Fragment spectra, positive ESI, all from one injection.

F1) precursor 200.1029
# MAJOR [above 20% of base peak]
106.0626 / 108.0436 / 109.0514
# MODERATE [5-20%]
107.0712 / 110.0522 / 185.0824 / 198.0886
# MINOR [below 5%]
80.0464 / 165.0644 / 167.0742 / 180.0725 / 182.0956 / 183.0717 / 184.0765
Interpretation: Tentative composition C8H14N3O3+. A better scan would help confirm this. RT = 3.7 min.
Peak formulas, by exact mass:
  m/z 108.0436 C6H6NO+
  m/z 107.0712 C4H11O3+

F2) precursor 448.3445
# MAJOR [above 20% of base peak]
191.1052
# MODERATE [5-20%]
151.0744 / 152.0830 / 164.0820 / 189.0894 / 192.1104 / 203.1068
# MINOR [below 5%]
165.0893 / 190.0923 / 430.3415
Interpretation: Tentative composition C25H47NNaO4+. Another ion of the same compound would help confirm this. RT = 7.9 min.
Peak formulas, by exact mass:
  m/z 203.1068 C13H15O2+

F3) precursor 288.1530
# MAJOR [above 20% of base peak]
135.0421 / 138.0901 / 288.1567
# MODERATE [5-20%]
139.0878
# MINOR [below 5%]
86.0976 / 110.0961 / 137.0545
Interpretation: Tentative composition C15H23NNaO3+. RT = 4.0 min.
Peak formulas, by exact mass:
  m/z 288.1567 precursor
  m/z 110.0961 C7H12N+

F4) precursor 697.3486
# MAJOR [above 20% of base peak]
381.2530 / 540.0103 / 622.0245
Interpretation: Tentative composition C41H49N2O8+. RT = 1.3 min

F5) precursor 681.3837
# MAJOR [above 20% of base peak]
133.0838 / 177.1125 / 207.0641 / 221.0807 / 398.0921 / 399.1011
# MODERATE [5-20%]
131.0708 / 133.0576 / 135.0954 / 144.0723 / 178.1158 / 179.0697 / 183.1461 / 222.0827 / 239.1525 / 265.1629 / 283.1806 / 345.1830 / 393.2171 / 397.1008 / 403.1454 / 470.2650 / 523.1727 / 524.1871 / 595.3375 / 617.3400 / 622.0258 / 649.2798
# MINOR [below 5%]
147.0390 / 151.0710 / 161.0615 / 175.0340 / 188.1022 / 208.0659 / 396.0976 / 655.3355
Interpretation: Tentative composition C36H57O12+. Another ion of the same compound would help confirm this. RT = 2.5 min.
Peak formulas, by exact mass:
  m/z 345.1830 C24H25O2+
  m/z 265.1629 C12H25O6+
  m/z 221.0807 C12H13O4+
  m/z 207.0641 C11H11O4+
  m/z 179.0697 C10H11O3+
  m/z 177.1125 C8H17O4+
  m/z 161.0615 C10H9O2+
  m/z 131.0708 C6H11O3+

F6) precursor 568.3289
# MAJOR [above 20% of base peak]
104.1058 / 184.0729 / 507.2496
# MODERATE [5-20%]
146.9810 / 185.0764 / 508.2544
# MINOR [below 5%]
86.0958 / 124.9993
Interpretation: A weak lead: PC 18:1;O2, C26H50NO10P, [M+H]+. RT = 5.3 min.
Peak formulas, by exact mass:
  m/z 184.0729 C5H15NO4P+
  m/z 124.9993 C2H6O4P+
  m/z 104.1058 C5H14NO+

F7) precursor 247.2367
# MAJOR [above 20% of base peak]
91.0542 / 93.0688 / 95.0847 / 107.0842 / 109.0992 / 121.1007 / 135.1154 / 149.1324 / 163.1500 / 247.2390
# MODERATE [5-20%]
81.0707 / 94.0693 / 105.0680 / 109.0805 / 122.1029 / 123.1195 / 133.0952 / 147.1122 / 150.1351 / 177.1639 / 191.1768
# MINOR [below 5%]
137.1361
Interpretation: Tentative composition C16H32Na+. RT = 7.1 min

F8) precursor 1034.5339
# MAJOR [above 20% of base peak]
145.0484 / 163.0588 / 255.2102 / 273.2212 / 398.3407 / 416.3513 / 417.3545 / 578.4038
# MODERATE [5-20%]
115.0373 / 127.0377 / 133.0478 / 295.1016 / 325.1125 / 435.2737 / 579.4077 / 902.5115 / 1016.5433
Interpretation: Tentative composition C50H82NO21+. What was isolated is the M+2 isotope of that ion. RT = 2.4 min

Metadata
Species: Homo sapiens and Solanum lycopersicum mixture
Mass spectrometer: maXis
Serum percent: 40
Material: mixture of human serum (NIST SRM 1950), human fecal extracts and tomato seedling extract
Extract: 70/30 methanol/water, SPE Oasis HLB
Data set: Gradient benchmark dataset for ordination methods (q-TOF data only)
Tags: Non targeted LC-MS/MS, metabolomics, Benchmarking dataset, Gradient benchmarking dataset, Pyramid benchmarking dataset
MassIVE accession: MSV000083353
